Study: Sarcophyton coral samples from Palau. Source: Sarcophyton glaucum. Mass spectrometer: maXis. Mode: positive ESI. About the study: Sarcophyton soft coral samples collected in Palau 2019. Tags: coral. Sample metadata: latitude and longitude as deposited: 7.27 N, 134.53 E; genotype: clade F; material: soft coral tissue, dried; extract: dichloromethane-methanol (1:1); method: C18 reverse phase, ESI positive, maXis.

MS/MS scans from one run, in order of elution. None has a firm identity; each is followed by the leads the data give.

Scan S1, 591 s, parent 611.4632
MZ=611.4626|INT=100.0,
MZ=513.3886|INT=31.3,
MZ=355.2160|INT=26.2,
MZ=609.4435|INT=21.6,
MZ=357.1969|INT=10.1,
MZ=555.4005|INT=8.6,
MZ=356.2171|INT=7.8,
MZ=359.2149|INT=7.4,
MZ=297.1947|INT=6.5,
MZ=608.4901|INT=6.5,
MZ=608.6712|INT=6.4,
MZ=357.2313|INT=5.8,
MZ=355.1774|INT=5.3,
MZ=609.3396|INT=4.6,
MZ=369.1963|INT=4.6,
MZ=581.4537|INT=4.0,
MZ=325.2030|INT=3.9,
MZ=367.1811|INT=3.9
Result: Neutral losses: C4H8 to 555.4005.

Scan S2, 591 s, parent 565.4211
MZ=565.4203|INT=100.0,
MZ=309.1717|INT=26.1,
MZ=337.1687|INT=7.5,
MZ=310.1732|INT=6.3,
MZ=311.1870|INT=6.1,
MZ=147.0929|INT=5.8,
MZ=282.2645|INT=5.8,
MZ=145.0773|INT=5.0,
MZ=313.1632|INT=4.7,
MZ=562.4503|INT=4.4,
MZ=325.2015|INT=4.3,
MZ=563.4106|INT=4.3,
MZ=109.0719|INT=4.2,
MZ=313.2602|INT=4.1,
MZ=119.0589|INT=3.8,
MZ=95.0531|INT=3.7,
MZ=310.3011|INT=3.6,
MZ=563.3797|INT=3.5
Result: No confident match or formula.

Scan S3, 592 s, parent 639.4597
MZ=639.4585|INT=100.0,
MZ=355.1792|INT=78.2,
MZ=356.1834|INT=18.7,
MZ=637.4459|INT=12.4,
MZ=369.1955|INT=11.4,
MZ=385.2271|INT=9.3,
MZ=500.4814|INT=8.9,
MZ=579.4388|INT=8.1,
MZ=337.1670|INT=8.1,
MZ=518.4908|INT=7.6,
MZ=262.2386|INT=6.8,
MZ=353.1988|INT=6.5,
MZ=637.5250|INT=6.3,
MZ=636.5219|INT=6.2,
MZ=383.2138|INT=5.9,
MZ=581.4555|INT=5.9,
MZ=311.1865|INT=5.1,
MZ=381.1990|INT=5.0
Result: Ion formula probably C38H64NaO6+. Another ion of the same compound would help confirm this.

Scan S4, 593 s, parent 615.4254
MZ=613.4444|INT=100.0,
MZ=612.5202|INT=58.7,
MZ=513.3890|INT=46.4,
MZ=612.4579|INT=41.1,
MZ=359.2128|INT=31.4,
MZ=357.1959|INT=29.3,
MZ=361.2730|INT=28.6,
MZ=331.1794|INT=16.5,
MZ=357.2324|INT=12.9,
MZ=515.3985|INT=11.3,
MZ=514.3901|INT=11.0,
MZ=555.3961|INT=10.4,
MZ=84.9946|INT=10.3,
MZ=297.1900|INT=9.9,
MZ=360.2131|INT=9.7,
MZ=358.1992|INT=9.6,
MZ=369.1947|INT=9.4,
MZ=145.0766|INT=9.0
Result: By mass alone: 145.0766 C9H9N2+.

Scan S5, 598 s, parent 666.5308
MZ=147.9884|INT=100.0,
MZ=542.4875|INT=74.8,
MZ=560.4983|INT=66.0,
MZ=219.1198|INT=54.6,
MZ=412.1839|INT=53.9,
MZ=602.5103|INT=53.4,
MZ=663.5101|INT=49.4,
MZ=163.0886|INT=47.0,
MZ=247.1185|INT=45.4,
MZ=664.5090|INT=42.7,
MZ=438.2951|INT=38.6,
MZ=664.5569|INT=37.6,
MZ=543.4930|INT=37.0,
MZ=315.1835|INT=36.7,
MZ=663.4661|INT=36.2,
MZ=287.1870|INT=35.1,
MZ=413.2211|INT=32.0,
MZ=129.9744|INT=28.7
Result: Ion formula probably C39H72NO7+. Another ion of the same compound would help confirm this.

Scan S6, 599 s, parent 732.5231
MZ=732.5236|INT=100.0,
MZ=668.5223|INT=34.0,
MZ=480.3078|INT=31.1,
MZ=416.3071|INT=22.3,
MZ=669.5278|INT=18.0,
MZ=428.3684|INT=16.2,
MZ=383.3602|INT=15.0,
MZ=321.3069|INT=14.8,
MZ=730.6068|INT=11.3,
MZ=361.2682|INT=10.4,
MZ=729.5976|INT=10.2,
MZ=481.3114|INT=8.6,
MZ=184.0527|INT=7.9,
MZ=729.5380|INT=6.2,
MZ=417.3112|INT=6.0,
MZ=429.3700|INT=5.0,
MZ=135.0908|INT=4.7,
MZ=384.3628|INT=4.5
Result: No annotation.

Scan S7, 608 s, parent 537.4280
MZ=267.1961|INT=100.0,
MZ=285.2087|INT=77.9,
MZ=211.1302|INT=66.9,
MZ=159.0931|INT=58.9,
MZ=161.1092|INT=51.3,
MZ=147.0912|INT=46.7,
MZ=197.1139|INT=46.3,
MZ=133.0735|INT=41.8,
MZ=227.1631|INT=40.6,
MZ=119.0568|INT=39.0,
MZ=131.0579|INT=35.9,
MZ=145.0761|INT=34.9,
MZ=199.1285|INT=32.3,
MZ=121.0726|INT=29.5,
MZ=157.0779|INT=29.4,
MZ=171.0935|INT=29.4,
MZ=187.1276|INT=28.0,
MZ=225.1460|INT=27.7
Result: By mass alone: 145.0761 C9H9N2+.

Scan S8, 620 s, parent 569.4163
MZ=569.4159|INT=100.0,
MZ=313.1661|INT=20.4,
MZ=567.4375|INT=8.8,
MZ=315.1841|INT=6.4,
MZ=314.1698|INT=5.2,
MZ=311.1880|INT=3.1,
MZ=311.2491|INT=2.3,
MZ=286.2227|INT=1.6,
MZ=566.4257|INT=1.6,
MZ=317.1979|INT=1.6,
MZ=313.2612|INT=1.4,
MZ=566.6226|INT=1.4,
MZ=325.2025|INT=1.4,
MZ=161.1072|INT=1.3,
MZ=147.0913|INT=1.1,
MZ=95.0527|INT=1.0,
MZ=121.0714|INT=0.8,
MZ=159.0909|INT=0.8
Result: By mass alone: 161.1072 C10H13N2+.

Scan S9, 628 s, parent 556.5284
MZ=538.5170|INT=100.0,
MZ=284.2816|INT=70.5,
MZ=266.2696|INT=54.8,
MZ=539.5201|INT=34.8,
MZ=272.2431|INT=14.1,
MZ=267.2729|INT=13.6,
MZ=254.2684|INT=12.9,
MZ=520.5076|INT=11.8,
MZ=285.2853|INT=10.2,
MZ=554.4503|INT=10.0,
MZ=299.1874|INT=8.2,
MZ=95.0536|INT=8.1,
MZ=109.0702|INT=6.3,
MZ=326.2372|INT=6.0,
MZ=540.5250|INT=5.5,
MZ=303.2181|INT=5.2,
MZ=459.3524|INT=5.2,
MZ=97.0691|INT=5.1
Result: Neutral losses: H2O to 538.5170, 2 H2O to 520.5076.

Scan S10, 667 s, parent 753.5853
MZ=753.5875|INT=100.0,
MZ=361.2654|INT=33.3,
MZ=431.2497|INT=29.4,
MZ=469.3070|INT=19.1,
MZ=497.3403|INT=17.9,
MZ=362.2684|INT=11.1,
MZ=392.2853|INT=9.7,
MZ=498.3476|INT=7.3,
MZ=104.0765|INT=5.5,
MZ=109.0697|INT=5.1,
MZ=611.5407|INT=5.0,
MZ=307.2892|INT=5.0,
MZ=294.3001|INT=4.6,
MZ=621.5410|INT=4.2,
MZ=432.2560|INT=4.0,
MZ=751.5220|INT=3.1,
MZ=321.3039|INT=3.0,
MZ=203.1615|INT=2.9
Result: Neutral losses: C5H8O4 to 621.5410.

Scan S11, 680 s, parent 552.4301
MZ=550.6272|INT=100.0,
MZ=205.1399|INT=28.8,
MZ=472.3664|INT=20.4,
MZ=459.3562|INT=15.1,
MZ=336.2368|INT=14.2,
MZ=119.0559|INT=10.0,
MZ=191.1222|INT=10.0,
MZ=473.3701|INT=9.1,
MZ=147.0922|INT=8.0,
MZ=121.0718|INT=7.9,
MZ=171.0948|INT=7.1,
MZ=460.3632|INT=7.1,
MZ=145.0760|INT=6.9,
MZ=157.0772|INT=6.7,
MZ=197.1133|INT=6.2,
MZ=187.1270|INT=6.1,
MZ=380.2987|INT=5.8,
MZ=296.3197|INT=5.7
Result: By mass alone: 145.0760 C9H9N2+.

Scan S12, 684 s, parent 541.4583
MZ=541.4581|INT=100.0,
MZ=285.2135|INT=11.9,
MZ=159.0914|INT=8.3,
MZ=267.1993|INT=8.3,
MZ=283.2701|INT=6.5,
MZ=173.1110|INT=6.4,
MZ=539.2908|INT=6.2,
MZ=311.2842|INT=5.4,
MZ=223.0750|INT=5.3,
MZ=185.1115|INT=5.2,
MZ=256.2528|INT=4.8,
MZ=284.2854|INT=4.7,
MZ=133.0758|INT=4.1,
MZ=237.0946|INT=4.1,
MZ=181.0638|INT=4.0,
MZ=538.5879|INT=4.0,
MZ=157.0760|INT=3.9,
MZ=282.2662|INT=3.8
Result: By mass alone: 157.0760 C10H9N2+, 133.0758 C8H9N2+.

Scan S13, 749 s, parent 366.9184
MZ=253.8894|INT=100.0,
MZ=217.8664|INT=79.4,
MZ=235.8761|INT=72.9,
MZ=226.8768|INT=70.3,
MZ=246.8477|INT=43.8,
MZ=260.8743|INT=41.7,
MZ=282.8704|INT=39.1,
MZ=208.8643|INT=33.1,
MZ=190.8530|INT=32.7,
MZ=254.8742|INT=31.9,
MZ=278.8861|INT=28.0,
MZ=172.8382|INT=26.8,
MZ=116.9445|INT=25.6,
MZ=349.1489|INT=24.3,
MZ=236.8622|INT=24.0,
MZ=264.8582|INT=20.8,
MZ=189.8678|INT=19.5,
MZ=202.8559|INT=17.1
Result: Reads as inorganic or metal-containing ion. Estimated probability 0.80.
